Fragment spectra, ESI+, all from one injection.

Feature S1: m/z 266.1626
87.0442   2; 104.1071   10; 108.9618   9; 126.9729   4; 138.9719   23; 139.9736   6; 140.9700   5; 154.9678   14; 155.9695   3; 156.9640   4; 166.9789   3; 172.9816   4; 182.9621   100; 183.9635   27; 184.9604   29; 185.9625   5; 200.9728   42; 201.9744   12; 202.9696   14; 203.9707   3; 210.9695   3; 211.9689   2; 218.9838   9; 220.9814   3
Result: Precursor loses C6H10O5 to 104.1071. By mass alone: 104.1071 C5H14NO+. tR 43 s.

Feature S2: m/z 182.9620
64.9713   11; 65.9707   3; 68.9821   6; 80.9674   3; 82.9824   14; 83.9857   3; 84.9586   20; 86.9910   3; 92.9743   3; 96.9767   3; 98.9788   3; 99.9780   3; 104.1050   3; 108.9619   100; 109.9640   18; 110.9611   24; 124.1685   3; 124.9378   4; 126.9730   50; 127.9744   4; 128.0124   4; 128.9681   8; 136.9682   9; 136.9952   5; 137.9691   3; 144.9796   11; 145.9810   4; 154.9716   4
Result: Reads as inorganic or metal-containing ion. (p = 0.80). tR 44 s.

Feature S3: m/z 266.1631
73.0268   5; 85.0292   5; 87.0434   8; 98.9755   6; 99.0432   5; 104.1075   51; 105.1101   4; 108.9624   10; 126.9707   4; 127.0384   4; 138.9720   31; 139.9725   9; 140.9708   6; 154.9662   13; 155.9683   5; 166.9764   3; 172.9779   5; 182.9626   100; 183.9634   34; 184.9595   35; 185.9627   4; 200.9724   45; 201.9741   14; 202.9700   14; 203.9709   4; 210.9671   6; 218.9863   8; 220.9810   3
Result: Precursor loses C6H10O5 to 104.1075. By mass alone: 104.1075 C5H14NO+, 87.0434 C4H7O2+. Often a marker: 104.1075 (choline); isomers are possible. tR 44 s.

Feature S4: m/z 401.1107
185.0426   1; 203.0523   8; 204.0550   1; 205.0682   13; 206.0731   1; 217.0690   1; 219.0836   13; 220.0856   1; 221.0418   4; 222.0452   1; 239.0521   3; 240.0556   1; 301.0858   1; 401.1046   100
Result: Precursor loses C6H12O6 to 221.0418. Tentative formulas, best first: C21H22ClN2O2S+ (score 0.27, explains 100%). tR 49 s.

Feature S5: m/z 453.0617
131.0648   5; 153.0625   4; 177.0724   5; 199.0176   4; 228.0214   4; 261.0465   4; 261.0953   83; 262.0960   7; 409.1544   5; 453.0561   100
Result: Tentative formulas, best first: C18H17N2O10S+ (score 0.26, explains 92%). tR 52 s.

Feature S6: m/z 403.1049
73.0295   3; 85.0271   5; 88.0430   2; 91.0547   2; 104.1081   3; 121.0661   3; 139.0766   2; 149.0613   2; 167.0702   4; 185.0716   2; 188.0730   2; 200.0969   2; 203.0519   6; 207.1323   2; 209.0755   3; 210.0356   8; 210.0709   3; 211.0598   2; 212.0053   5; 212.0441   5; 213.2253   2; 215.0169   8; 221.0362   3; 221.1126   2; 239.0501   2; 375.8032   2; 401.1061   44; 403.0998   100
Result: By mass alone: 104.1081 C5H14NO+, 73.0295 C3H5O2+. tR 54 s.

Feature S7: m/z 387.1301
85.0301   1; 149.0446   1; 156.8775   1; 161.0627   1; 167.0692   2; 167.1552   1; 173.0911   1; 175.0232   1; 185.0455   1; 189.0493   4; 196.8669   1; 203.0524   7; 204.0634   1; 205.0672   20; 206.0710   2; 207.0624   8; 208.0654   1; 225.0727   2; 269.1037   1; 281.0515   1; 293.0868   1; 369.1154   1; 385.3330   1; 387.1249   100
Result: Tentatively Harpagide, CC1(O)CC(O)C2(O)C=COC(OC3OC(CO)C(O)C(O)C3O)C12 or a related isomer (C15H24O10, [M+Na]+). Likely class: Prenol lipids. (p = 0.60). tR 69 s.
Peak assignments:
m/z 167.0692 C9H11O3+
m/z 185.0455 C8H9O5+
m/z 203.0524 C6H12NaO6+ (C9H12O4 lost)
m/z 205.0672 C6H14NaO6+ (C9H10O4 lost)
m/z 207.0624 C9H12NaO4+ (C6H12O6 lost)
m/z 225.0727 C9H14NaO5+ (C6H10O5 lost)
m/z 369.1154 C15H22NaO9+ (H2O lost)
m/z 387.1249 precursor
Candidates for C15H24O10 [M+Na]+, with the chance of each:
Harpagide, CC1(O)CC(O)C2(O)C=COC(OC3OC(CO)C(O)C(O)C3O)C12 0.15
none of these 0.85

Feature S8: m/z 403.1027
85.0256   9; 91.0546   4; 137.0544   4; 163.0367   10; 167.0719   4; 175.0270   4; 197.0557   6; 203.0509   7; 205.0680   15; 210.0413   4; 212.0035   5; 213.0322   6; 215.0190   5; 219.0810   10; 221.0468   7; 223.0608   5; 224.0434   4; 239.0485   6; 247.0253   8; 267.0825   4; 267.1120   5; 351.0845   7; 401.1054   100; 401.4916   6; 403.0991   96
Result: The ion is C15H24KO10+. This ion alone may not settle the call. tR 69 s.

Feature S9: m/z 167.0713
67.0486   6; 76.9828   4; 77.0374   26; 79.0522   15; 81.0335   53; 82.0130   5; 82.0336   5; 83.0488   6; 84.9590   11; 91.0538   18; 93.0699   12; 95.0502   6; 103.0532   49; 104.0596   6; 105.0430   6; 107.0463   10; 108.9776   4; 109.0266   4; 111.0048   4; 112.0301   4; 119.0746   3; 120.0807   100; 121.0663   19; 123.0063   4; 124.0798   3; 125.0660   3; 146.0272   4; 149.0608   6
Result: Precursor loses CH2O2 + H2O to 103.0532, C2H2O3 to 93.0699. By mass alone: 95.0502 C6H7O+, 93.0699 C7H9+. tR 69 s.

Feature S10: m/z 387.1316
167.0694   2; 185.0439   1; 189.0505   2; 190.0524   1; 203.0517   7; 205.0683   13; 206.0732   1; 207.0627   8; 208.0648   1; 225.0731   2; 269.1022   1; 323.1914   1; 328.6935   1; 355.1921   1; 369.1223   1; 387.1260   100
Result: Tentatively Harpagide, CC1(O)CC(O)C2(O)C=COC(OC3OC(CO)C(O)C(O)C3O)C12 or a related isomer (C15H24O10, [M+Na]+). (p = 0.61). tR 69 s.
Peak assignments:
m/z 167.0694 C9H11O3+
m/z 185.0439 C8H9O5+
m/z 189.0505 C9H10NaO3+ (C6H14O7 lost)
m/z 203.0517 C6H12NaO6+ (C9H12O4 lost)
m/z 207.0627 C9H12NaO4+ (C6H12O6 lost)
m/z 225.0731 C9H14NaO5+ (C6H10O5 lost)
m/z 269.1022 C13H17O6+ (C2H7NaO4 lost)
m/z 387.1260 precursor
Candidates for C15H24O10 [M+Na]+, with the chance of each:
Harpagide, CC1(O)CC(O)C2(O)C=COC(OC3OC(CO)C(O)C(O)C3O)C12 0.15
none of these 0.85

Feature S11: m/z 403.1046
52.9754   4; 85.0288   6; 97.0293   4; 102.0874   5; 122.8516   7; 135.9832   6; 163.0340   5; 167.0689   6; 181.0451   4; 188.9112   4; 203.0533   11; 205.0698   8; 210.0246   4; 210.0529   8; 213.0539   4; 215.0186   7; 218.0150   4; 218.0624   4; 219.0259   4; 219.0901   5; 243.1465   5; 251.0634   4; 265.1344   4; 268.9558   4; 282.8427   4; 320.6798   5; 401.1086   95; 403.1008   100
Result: Best ion formula, uncertain: C15H24KO10+. This ion alone may not settle the call. tR 70 s.

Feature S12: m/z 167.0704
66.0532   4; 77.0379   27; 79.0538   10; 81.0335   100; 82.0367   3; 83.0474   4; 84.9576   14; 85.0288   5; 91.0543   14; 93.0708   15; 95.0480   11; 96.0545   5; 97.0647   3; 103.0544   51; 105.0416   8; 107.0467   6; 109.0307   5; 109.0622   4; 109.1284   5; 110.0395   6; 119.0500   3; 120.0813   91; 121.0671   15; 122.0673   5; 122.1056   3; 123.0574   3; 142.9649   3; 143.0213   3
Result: By mass alone: 103.0544 C8H7+, 93.0708 C7H9+, 91.0543 C7H7+. tR 70 s.

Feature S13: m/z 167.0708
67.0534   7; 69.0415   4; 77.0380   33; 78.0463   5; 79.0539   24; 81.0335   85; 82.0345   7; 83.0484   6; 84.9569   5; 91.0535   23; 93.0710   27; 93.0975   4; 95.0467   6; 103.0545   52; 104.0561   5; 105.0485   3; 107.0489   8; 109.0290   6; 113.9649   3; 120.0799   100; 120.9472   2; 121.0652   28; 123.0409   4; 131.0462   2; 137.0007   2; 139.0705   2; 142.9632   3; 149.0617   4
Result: Precursor loses CH2O2 to 121.0652, CH2O2 + H2O to 103.0545. By mass alone: 103.0545 C8H7+, 93.0710 C7H9+. tR 70 s.

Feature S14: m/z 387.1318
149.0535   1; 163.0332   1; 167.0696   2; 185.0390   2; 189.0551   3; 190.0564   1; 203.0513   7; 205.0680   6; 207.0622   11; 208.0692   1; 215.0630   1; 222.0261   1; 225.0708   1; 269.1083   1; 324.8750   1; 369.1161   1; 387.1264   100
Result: Tentatively Harpagide, CC1(O)CC(O)C2(O)C=COC(OC3OC(CO)C(O)C(O)C3O)C12 or a related isomer (C15H24O10, [M+Na]+). Likely class: Prenol lipids. (p = 0.60). tR 71 s.
Peak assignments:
m/z 167.0696 C9H11O3+
m/z 189.0551 C11H9O3+ (C4H15NaO7 lost)
m/z 203.0513 C6H12NaO6+ (C9H12O4 lost)
m/z 205.0680 C6H14NaO6+ (C9H10O4 lost)
m/z 207.0622 C9H12NaO4+ (C6H12O6 lost)
m/z 225.0708 C9H14NaO5+ (C6H10O5 lost)
m/z 369.1161 C15H22NaO9+ (H2O lost)
m/z 387.1264 precursor
Candidates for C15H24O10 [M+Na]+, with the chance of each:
Harpagide, CC1(O)CC(O)C2(O)C=COC(OC3OC(CO)C(O)C(O)C3O)C12 0.15
none of these 0.85

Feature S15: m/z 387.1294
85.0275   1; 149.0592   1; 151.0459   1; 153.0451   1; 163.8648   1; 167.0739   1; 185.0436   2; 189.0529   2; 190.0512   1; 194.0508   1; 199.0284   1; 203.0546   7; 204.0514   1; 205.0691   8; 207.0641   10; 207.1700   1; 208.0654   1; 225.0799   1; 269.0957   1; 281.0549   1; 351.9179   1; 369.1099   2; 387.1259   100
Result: Tentatively Harpagide, CC1(O)CC(O)C2(O)C=COC(OC3OC(CO)C(O)C(O)C3O)C12 or a related isomer (C15H24O10, [M+Na]+). (p = 0.59). tR 72 s.
Peak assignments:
m/z 85.0275 C4H5O2+
m/z 149.0592 C9H9O2+
m/z 185.0436 C8H9O5+
m/z 203.0546 C8H11O6+ (C7H13NaO4 lost)
m/z 387.1259 precursor
Candidates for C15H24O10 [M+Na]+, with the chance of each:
Harpagide, CC1(O)CC(O)C2(O)C=COC(OC3OC(CO)C(O)C(O)C3O)C12 0.15
none of these 0.85

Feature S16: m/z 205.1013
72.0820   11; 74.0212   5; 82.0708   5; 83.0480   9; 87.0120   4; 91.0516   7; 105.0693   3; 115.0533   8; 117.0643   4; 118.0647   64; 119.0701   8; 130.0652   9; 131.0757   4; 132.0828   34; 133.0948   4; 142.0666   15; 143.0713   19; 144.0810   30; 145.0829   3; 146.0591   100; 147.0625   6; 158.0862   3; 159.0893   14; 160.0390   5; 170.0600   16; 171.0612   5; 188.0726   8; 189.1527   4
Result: By mass alone: 72.0820 C4H10N+. tR 91 s.

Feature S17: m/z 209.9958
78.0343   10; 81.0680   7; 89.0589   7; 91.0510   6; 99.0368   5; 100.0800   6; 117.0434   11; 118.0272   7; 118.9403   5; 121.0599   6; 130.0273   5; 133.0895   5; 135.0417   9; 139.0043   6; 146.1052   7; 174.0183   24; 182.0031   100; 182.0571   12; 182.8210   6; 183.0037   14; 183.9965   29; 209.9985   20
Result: Precursor loses HCl to 174.0183. By mass alone: 78.0343 C5H4N+. tR 114 s.

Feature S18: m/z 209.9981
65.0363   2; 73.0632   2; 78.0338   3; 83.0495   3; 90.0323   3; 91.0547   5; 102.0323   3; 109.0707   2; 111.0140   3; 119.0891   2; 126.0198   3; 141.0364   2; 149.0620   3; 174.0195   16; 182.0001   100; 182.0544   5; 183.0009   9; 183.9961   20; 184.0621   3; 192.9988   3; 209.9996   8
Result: Precursor loses HCl to 174.0195. tR 118 s.

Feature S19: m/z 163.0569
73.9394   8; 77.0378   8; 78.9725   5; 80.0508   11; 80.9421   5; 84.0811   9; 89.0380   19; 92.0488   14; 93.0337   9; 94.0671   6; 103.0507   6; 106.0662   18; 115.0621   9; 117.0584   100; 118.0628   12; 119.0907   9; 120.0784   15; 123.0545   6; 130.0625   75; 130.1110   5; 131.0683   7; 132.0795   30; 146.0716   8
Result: Unassigned. tR 212 s.

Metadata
The study covers: Myoporeae, Eremophila, Bontia daphnoides, Myoporum
Instrument: micrOTOF-Q II
This injection: material: leaf extract
Study: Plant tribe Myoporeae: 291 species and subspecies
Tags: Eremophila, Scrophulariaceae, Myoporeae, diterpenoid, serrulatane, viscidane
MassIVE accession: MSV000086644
